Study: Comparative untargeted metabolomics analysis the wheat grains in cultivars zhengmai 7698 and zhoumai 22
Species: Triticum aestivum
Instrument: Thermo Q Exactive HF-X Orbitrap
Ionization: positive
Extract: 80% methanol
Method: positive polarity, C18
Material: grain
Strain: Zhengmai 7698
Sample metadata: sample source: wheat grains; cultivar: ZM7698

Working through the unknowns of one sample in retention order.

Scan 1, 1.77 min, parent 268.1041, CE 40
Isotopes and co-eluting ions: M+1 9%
strong (>30%): 136.0618 [C5H6N5+]
medium (5-30%): 268.1044 [C10H14N5O4+ precursor]
weak (<5%): 152.0569
What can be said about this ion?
[M+H]+ of C10H13N5O4; probably Adenosine, Nc1ncnc2c1ncn2C1OC(CO)C(O)C1O or a near isomer. Confidence 0.70.
Chance of each structure for C10H13N5O4 [M+H]+: 0.45 Adenosine, Nc1ncnc2c1ncn2C1OC(CO)C(O)C1O; 0.55 none of these

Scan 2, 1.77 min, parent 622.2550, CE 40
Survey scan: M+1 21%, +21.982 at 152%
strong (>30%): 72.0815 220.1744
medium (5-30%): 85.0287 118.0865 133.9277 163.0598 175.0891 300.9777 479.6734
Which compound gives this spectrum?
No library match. Tentative formulas, best first: C34H38F2N3O4S+, score 0.33. Low-mass fragments fit 118.0865 C5H12NO2+, 85.0287 C4H5O2+, 72.0815 C4H10N+.

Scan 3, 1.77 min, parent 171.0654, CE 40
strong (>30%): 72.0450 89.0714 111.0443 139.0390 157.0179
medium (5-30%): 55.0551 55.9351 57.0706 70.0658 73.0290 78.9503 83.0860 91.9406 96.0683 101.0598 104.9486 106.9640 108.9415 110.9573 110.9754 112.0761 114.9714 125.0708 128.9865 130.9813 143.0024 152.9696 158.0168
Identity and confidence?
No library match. No confident formula. Mass differences fit CH4O to 139.0390, C2H4O2 to 111.0443. Low-mass fragments fit 111.0443 C6H7O2+, 89.0714 C3H9N2O+, 83.0860 C6H11+, 73.0290 C3H5O2+, 57.0706 C4H9+, 55.0551 C4H7+. The spectrum may be mixed.

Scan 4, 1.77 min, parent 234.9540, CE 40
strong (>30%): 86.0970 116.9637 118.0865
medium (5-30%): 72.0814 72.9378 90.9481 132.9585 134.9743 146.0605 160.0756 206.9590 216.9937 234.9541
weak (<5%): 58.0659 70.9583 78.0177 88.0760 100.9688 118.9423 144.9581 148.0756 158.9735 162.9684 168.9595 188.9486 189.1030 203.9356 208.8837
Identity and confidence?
Reads as inorganic or metal-containing ion. Confidence 0.80. The spectrum may be mixed.

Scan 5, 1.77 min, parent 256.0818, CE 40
strong (>30%): 124.0394 [C6H6NO2+] 140.0680
medium (5-30%): 55.9350 57.0341 [C3H5O+] 57.0705 [C4H9+] 71.0862 [C5H11+] 73.0288 [C3H5O2+] 85.0290 [C4H5O2+] 88.0765 [C4H10NO+] 102.0915 114.0549 [C5H8NO2+] 133.0498 [C5H9O4+] 155.0814 168.9256 183.9123 196.9204 201.9233 203.9389 214.9304 241.9175 241.9552
weak (<5%): 69.0703 74.0606 [C3H8NO+] 97.0289 [C5H5O2+] 116.1070 127.0499 144.9586 213.9236
Annotation?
Tentative composition C11H14NO6+. A better scan would help confirm this. Confidence 0.84. The spectrum may be mixed.
Chance of each structure for C11H13NO6 [M+H]+: 0.24 ribosylnicotinic acid, O=C([O-])c1ccc[n+](C2OC(CO)C(O)C2O)c1; 0.04 O=C([O-])c1ccc[n+](C2OCC(O)C(O)C2O)c1; 0.03 O=C(OC1OC(CO)C(O)C1O)c1cccnc1; 0.69 none of these

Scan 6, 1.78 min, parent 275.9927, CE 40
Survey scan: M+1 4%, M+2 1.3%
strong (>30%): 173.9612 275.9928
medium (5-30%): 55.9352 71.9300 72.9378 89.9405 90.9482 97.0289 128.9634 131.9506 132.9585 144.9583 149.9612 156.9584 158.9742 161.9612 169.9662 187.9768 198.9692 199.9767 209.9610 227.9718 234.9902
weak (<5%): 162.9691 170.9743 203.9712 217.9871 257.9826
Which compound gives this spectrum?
Reads as inorganic or metal-containing ion. Confidence 0.80.

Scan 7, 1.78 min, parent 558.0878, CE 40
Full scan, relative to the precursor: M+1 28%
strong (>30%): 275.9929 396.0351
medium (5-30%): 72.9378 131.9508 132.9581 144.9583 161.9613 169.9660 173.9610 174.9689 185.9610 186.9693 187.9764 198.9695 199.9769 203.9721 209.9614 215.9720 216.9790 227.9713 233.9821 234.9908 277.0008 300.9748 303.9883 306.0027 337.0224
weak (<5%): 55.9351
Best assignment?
Reads as inorganic or metal-containing ion. Confidence 0.80.

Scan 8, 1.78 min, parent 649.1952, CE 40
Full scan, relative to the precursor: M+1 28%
strong (>30%): 649.1948 [C25H38NaO18+ precursor]
medium (5-30%): 300.9770 347.0946 [C12H20NaO10+] 365.1066 [C12H22NaO11+]
weak (<5%): 185.0430 [C6H10NaO5+] 201.0380 [C6H10NaO6+] 280.1946 300.9350 310.1608 363.0916 493.1591 [C20H29O14+] 509.1519 [C20H29O15+]
Which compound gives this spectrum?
Tentative composition C25H38NaO18+. Confidence 0.86.
Chance of each structure for C25H38O18 [M+Na]+: 0.12 COc1cc(O)ccc1OC1OC(COC2OC(COC3OC(CO)C(O)C(O)C3O)C(O)C(O)C2O)C(O)C(O)C1O; 0.88 none of these
